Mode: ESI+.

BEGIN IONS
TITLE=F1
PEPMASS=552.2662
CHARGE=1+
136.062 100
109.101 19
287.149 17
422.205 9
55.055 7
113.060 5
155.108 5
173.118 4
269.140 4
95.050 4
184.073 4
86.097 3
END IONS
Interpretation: Small ions: 136.062 C5H6N5+, 109.101 C8H13+. Possible markers: 136.062 (protonated adenine). Tentative formulas, best first: C25H38N5O9+, score 0.12. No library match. RT 497 s.

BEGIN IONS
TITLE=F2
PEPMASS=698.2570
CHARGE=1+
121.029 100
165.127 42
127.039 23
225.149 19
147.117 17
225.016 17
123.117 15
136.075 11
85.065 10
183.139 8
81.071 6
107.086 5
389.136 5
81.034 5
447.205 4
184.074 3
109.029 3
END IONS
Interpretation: Small ions: 127.039 C6H7O3+, 123.117 C9H15+, 107.086 C8H11+, 85.065 C5H9O+. Formula: undetermined. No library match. RT 499 s.

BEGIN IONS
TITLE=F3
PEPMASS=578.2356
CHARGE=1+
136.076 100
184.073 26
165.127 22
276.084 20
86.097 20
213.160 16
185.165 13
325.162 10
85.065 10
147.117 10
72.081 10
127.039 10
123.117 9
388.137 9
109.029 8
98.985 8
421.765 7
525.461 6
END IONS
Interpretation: Small ions: 147.117 C11H15+, 136.076 C8H10NO+, 123.117 C9H15+, 109.029 C6H5O2+, 86.097 C5H12N+, 85.065 C5H9O+, 72.081 C4H10N+. Possible markers: 136.076 (tyrosine immonium). Formula: undetermined. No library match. RT 499 s.

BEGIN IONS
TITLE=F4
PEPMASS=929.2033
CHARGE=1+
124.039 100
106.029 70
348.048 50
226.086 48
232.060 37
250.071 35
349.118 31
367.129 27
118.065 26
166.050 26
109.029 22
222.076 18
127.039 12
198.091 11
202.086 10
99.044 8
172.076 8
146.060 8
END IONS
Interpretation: Tentatively O=C(OCC1OC(n2ccc3ccccc32)C(O)C(OP(=O)(O)O)C1O)c1cccnc1 (C20H21N2O9P, [2M+H]+). Likely class: Indoles and derivatives. Another ion of the same compound would help confirm this. RT 500 s.
Fragment ions: 226.086 C14H12NO2+ | 222.076 C9H10N4O3+• | 202.086 C12H12NO2+ | 198.091 C13H12NO+ | 172.076 C11H10NO+ | 166.050 C8H8NO3+ | 146.060 C9H8NO+ | 127.039 C6H7O3+ | 124.039 C6H6NO2+ | 118.065 C8H8N+ | 109.029 C6H5O2+ | 106.029 C6H4NO+ | 99.044 C5H7O2+

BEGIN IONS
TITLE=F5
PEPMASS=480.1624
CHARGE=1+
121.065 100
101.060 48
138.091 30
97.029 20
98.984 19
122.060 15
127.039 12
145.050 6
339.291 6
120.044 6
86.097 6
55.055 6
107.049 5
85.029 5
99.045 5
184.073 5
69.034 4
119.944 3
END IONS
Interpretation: Small ions: 145.050 C6H9O4+, 127.039 C6H7O3+, 122.060 C7H8NO+, 121.065 C8H9O+, 120.044 C7H6NO+, 107.049 C7H7O+, 101.060 C5H9O2+, 97.029 C5H5O2+, 86.097 C5H12N+, 85.029 C4H5O2+, 55.055 C4H7+. Tentative formulas, best first: C24H27NNaO8+, score 0.33. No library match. RT 504 s.

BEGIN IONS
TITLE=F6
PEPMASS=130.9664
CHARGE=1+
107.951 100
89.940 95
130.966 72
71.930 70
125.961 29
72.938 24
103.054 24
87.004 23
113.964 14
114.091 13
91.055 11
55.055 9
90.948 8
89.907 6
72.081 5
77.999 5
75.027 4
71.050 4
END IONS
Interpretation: Likely inorganic or metal-containing ion. RT 505 s.

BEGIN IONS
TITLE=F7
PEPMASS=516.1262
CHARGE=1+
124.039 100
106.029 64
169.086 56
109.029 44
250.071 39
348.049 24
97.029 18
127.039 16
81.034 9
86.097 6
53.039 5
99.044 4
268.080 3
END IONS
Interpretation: Small ions: 127.039 C6H7O3+, 124.039 C6H6NO2+, 109.029 C6H5O2+, 97.029 C5H5O2+, 86.097 C5H12N+, 81.034 C5H5O+. Formula: undetermined. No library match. RT 505 s.

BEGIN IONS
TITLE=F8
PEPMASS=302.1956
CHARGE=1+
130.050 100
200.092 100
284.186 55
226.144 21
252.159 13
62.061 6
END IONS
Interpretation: Likely formula C15H27NO5 ([M+H]+, ion C15H28NO5+). RT 506 s.
Possible structures for C15H27NO5 [M+H]+ (probability): Glu-C10:0, CCCCCCCCCC(=O)NC(CCC(=O)O)C(=O)O: 11% | none of these: 89%
Fragment ions: 284.186 C15H26NO4+ (loss of H2O) | 226.144 C12H20NO3+ (loss of C3H8O2) | 200.092 C9H14NO4+ | 130.050 C5H8NO3+ | 62.061 C2H8NO+

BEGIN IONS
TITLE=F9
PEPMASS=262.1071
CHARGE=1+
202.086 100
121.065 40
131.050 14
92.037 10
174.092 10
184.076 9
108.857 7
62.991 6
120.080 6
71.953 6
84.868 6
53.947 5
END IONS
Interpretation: Ion formula probably C14H16NO4+. RT 509 s.
Possible structures for C14H15NO4 [M+H]+ (probability): [1-methyl-2-oxo-3-(2-oxopropyl)indol-3-yl] acetate, CC(=O)CC1(OC(C)=O)C(=O)N(C)c2ccccc21: 10% | none of these: 90%
Fragment ions: 202.086 C12H12NO2+ (loss of C2H4O2) | 184.076 C12H10NO+ (loss of C2H6O3) | 174.092 C11H12NO+ (loss of C3H4O3) | 131.050 C9H7O+ | 121.065 C8H9O+ | 120.080 C8H10N+

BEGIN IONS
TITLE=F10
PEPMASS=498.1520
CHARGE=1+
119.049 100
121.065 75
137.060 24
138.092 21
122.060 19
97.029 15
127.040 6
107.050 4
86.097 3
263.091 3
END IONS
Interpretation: Tentative formulas, best first: C27H25NNaO7+, score 0.65; C24H29KNO8+, score 0.12. The first would be C27H25NO7 as [M+Na]+. Assuming C27H25NNaO7+: main product ions: 138.092 C8H12NO+, 137.060 C8H9O2+, 127.040 C6H7O3+, 122.060 C7H8NO+, 121.065 C8H9O+, 119.049 C8H7O+, 97.029 C5H5O2+. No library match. RT 514 s.

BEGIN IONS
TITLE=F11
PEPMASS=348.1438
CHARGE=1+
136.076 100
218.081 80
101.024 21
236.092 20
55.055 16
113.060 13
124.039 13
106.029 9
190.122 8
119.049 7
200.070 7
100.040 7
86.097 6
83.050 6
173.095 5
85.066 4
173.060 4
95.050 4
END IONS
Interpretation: Ion formula probably C18H22NO6+. RT 520 s.
Fragment ions: 236.092 C12H14NO4+ | 218.081 C12H12NO3+ | 190.122 C12H16NO+ | 136.076 C8H10NO+ | 124.039 C6H6NO2+ | 119.049 C8H7O+ | 113.060 C6H9O2+ | 106.029 C6H4NO+ | 101.024 C4H5O3+ | 100.040 C4H6NO2+ | 86.097 C5H12N+ | 83.050 C5H7O+ | 55.055 C4H7+

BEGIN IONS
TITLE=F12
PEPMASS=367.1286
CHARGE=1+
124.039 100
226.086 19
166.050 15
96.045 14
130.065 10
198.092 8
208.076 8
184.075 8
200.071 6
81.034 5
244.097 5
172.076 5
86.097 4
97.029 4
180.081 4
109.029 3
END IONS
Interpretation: Small ions: 166.050 C8H8NO3+, 124.039 C6H6NO2+, 96.045 C5H6NO+, 81.034 C5H5O+. Formula: undetermined. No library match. RT 522 s.

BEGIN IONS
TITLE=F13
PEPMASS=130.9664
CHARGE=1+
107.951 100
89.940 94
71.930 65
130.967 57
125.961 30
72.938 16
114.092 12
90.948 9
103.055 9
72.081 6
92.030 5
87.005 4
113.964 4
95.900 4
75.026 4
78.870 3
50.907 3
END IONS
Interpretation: Likely inorganic or metal-containing ion. RT 527 s.

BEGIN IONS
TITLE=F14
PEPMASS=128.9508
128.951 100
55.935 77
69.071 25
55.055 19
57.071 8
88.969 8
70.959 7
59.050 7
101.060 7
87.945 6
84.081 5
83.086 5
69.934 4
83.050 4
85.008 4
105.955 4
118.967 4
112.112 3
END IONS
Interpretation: Formula: undetermined. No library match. RT 529 s.

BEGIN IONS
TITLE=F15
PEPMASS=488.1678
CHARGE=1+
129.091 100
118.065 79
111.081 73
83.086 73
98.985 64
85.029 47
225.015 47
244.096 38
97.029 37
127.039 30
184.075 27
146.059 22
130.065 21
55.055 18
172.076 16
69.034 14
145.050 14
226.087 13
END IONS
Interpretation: Small ions: 129.091 C7H13O2+, 127.039 C6H7O3+, 118.065 C8H8N+, 111.081 C7H11O+, 97.029 C5H5O2+, 85.029 C4H5O2+, 83.086 C6H11+, 69.034 C4H5O+. Formula: undetermined. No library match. RT 530 s.

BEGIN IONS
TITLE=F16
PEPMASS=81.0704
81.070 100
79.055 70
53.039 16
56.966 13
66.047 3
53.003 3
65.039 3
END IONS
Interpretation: Losses from the precursor: C2H4 to 53.039. Small ions: 79.055 C6H7+. Formula: undetermined. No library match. RT 535 s.

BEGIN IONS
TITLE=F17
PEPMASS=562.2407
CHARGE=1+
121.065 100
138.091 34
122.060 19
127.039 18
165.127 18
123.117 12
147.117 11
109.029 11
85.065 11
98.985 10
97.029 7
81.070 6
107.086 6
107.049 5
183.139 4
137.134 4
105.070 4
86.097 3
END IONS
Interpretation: Tentative formulas, best first: C25H41NO11P+, score 0.75; C30H37NNaO8+, score 0.19. Assuming C25H41NO11P+: assigned ions: 183.139 C11H19O2+, 147.117 C11H15+, 138.091 C8H12NO+, 137.134 C10H17+, 127.039 C6H7O3+, 123.117 C9H15+, 122.060 C7H8NO+, 121.065 C8H9O+, 109.029 C6H5O2+, 107.086 C8H11+, 107.049 C7H7O+, 98.985 H4O4P+, 97.029 C5H5O2+, 85.065 C5H9O+, 81.070 C6H9+. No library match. RT 535 s.

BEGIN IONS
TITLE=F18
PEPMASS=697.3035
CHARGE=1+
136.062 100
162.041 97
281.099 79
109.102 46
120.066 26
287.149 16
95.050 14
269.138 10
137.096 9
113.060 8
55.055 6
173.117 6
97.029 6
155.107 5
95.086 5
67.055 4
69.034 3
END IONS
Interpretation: Small ions: 137.096 C9H13O+, 136.062 C5H6N5+, 120.066 C4H10NO3+, 113.060 C6H9O2+, 109.102 C8H13+, 97.029 C5H5O2+, 95.050 C6H7O+, 55.055 C4H7+. Possible markers: 136.062 (protonated adenine). Formula: undetermined. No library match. RT 538 s.

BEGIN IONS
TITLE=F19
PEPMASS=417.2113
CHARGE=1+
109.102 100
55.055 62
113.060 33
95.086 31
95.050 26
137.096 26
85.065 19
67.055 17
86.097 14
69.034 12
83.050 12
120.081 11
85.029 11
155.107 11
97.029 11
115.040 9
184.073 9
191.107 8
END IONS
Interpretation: Small ions: 155.107 C9H15O2+, 137.096 C9H13O+, 120.081 C8H10N+, 115.040 C5H7O3+, 113.060 C6H9O2+, 109.102 C8H13+, 97.029 C5H5O2+, 95.086 C7H11+, 95.050 C6H7O+, 86.097 C5H12N+, 85.065 C5H9O+, 85.029 C4H5O2+, 83.050 C5H7O+, 69.034 C4H5O+, 67.055 C5H7+. Formula: undetermined. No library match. RT 539 s.

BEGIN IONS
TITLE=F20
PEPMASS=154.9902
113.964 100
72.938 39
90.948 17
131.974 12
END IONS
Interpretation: Likely inorganic or metal-containing ion. RT 543 s.

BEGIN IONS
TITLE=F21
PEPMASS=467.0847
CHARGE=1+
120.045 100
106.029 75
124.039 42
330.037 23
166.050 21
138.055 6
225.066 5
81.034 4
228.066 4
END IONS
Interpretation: Likely formula C19H19N2O10P ([M+H]+, ion C19H20N2O10P+). RT 560 s.
Fragment ions: 225.066 C13H9N2O2+ | 166.050 C8H8NO3+ | 138.055 C7H8NO2+ | 124.039 C6H6NO2+ | 120.045 C7H6NO+ | 106.029 C6H4NO+

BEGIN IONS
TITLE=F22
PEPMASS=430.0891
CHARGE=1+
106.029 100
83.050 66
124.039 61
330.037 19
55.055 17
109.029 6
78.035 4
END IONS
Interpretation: Small ions: 124.039 C6H6NO2+, 109.029 C6H5O2+, 83.050 C5H7O+. Formula: undetermined. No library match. RT 565 s.

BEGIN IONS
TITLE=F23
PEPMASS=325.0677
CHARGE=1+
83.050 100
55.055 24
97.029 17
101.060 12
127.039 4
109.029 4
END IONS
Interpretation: Tentative formulas, best first: C11H18O9P+, score 0.58; C16H14NaO6+, score 0.31; C13H18KO7+, score 0.09. The first would be C11H17O9P as [M+H]+. Assuming C11H18O9P+: fragments: 127.039 C6H7O3+, 101.060 C5H9O2+, 97.029 C5H5O2+, 83.050 C5H7O+, 55.055 C4H7+. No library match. RT 565 s.

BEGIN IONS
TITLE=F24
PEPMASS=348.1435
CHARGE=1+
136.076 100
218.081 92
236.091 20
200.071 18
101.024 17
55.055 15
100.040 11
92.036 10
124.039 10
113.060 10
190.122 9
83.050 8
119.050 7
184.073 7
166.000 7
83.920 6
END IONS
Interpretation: Ion formula probably C18H22NO6+. RT 565 s.
Fragment ions: 218.081 C12H12NO3+ | 200.071 C12H10NO2+ | 136.076 C8H10NO+ | 124.039 C6H6NO2+ | 119.050 C8H7O+ | 113.060 C6H9O2+ | 101.024 C4H5O3+ | 100.040 C4H6NO2+ | 83.050 C5H7O+ | 55.055 C4H7+

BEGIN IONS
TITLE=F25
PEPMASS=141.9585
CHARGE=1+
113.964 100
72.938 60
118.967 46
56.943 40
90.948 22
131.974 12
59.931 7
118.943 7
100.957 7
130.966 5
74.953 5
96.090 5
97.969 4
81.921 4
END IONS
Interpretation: Likely inorganic or metal-containing ion. RT 567 s.

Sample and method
Sample origin: Caenorhabditis elegans
Acquired on: Q Exactive HF
Method: MS2 acquisition: top5
Genotype: wild type (N2)
Material: worm body (endo-metabolome)
Project: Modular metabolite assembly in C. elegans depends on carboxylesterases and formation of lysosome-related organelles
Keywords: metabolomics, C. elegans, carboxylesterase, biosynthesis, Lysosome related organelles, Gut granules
